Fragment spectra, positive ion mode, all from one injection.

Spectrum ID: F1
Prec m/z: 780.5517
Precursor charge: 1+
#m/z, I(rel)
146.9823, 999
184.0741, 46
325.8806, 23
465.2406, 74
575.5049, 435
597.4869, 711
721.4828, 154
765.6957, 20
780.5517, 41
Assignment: Likely formula C42H80NO8P ([M+Na]+, ion C42H80NNaO8P+). Likely class: Glycerophospholipids. Estimated probability 0.83. It comes off at 19.0 min.
Fragment ions: 146.9823: C2H5NaO4P+; 465.2406: C23H39NaO6P+; 721.4828: C39H71NaO8P+ loss of C3H9N; 780.5517: C42H80NNaO8P+ precursor

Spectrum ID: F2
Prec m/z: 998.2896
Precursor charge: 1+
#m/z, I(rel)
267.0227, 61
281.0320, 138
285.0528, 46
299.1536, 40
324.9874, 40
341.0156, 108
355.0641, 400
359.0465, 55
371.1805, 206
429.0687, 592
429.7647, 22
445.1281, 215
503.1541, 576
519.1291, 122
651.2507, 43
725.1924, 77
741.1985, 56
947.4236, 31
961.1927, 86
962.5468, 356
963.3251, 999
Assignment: Likely siloxane background ion. A better scan would help confirm this. Estimated probability 0.93. It comes off at 19.1 min.

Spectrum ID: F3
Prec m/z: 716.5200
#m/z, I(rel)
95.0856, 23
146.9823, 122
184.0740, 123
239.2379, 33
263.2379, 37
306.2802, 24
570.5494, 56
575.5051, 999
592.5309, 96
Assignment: Best ion formula, uncertain: C39H75NO8P+. A better scan would help confirm this. Estimated probability 0.78. It comes off at 19.4 min.
Fragment ions: 184.0740: C5H15NO4P+; 570.5494: C35H72NO4+ loss of C4H3O4P; 575.5051: C37H67O4+ loss of C2H8NO4P; 592.5309: C37H70NO4+ loss of C2H5O4P

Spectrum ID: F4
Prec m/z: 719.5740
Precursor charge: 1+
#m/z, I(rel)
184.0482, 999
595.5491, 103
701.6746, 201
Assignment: Probably SM 34:1;O3, C39H79N2O7P, as [M+H]+. A better scan would help confirm this. Estimated probability 0.70. It comes off at 17.4 min.
Fragment ions: 184.0482: C7H8N2O4+•

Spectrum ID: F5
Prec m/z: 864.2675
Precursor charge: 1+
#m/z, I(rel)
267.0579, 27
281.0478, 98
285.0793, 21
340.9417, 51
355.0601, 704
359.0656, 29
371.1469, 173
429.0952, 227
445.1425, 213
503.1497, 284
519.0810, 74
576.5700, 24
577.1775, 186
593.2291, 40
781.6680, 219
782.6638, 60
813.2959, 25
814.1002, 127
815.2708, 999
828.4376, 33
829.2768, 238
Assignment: Likely siloxane background ion. A better scan would help confirm this. Estimated probability 0.93. It comes off at 18.8 min.

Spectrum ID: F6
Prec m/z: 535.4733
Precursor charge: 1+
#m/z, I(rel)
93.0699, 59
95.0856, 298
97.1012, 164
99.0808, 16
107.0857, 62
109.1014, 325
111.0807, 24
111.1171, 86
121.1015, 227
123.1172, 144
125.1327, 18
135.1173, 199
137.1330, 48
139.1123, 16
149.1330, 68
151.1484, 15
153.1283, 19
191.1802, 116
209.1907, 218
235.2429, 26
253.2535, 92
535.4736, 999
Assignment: Best ion formula, uncertain: C34H63O4+. It comes off at 18.0 min.
Fragment ions: 93.0699: C7H9+; 95.0856: C7H11+; 97.1012: C7H13+; 99.0808: C6H11O+; 107.0857: C8H11+; 109.1014: C8H13+; 111.0807: C7H11O+; 111.1171: C8H15+; 121.1015: C9H13+; 123.1172: C9H15+; 125.1327: C9H17+; 135.1173: C10H15+; 137.1330: C10H17+; 139.1123: C9H15O+; 149.1330: C11H17+; 151.1484: C11H19+; 153.1283: C10H17O+; 191.1802: C14H23+; 209.1907: C14H25O+; 235.2429: C17H31+; 253.2535: C17H33O+; 535.4736: C34H63O4+ precursor

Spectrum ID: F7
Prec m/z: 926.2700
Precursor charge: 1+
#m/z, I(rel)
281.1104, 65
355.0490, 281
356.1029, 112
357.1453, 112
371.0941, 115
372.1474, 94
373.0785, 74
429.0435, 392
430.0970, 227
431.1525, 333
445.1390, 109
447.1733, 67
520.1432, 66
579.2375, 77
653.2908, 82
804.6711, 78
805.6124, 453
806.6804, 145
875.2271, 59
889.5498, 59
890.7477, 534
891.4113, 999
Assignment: Likely siloxane background ion. A better scan would help confirm this. Estimated probability 0.93. It comes off at 17.6 min.

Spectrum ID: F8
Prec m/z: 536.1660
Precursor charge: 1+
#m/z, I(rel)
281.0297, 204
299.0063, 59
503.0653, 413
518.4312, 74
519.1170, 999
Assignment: Likely siloxane background ion. A better scan would help confirm this. Estimated probability 0.93. It comes off at 18.8 min.

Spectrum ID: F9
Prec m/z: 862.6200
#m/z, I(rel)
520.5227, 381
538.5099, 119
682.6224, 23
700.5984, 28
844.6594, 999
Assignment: Best ion formula, uncertain: C46H88NO13+. A better scan would help confirm this. Much of the strong signal is not assigned to this ion. It comes off at 18.3 min.

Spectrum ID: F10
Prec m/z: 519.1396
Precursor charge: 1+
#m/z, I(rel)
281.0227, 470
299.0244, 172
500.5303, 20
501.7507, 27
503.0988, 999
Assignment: Likely siloxane background ion. A better scan would help confirm this. Estimated probability 0.93. It comes off at 18.7 min.

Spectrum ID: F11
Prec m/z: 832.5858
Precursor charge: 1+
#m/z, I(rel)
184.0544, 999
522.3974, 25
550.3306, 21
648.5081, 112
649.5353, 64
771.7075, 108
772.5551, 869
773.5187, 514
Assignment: Best ion formula, uncertain: C48H83NO8P+. A better scan would help confirm this. Much of the strong signal is not assigned to this ion. It comes off at 18.7 min.

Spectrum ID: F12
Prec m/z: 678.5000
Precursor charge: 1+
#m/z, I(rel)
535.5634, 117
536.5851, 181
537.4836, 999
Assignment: Best ion formula, uncertain: C36H71NO8P+. What was isolated is the M+2 isotope of that ion. Estimated probability 0.54. It comes off at 18.1 min.

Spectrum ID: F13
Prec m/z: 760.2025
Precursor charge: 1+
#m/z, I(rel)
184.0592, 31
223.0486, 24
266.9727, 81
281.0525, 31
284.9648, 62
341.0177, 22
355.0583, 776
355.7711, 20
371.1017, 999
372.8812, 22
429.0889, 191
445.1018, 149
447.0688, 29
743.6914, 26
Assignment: Likely siloxane background ion. A better scan would help confirm this. Estimated probability 0.93. It comes off at 18.0 min.

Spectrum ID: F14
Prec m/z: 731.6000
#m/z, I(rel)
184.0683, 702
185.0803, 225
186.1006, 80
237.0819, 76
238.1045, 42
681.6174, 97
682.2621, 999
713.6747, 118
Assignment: Best ion formula, uncertain: C41H82N2O6P+. What was isolated is the M+2 isotope of that ion. It comes off at 18.5 min.

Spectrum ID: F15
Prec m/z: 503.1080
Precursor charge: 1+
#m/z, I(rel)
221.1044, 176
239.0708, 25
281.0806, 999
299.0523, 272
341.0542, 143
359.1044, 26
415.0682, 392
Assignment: Likely siloxane background ion. A better scan would help confirm this. Estimated probability 0.93. It comes off at 18.7 min.

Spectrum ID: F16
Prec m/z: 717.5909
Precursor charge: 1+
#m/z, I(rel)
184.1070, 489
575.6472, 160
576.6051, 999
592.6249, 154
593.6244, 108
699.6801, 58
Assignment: Best ion formula, uncertain: C40H82N2O6P+. A better scan would help confirm this. It comes off at 19.4 min.

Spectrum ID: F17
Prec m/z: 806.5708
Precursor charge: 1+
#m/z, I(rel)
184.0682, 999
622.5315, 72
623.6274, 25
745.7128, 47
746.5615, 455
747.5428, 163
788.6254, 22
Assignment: Best ion formula, uncertain: C46H81NO8P+. Much of the strong signal is not assigned to this ion. It comes off at 18.5 min.

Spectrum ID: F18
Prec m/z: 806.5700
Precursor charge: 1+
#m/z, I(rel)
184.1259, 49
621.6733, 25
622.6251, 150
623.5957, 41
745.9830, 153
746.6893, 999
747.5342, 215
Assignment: Best ion formula, uncertain: C46H81NO8P+. Much of the strong signal is not assigned to this ion. It comes off at 17.6 min.

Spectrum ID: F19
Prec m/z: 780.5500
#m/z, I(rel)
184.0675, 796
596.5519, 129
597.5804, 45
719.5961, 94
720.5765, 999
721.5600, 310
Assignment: The ion is C44H79NO8P+. It comes off at 17.5 min.

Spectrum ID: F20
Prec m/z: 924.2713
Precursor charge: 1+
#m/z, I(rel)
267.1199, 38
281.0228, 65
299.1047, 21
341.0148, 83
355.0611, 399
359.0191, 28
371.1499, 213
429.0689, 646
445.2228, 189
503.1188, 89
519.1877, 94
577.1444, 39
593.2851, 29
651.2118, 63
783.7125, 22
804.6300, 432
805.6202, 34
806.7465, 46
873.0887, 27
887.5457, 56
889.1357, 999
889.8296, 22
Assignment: Likely siloxane background ion. A better scan would help confirm this. Estimated probability 0.93. It comes off at 17.6 min.

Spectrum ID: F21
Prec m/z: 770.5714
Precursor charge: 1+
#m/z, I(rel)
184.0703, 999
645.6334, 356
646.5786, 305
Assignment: The ion is C43H81NO8P+. It comes off at 18.1 min.

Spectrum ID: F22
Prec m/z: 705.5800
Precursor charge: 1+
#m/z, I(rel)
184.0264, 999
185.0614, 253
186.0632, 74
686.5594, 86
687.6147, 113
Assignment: Best ion formula, uncertain: C40H82O7P+. A better scan would help confirm this. Much of the strong signal is not assigned to this ion. It comes off at 18.4 min.

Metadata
Species: Homo sapiens
MS platform: LTQ Velos ETD
Study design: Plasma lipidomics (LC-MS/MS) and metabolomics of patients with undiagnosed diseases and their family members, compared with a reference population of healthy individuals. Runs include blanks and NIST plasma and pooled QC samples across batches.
Material: blood plasma
Method: LC-MS/MS lipidomics, positive mode
Data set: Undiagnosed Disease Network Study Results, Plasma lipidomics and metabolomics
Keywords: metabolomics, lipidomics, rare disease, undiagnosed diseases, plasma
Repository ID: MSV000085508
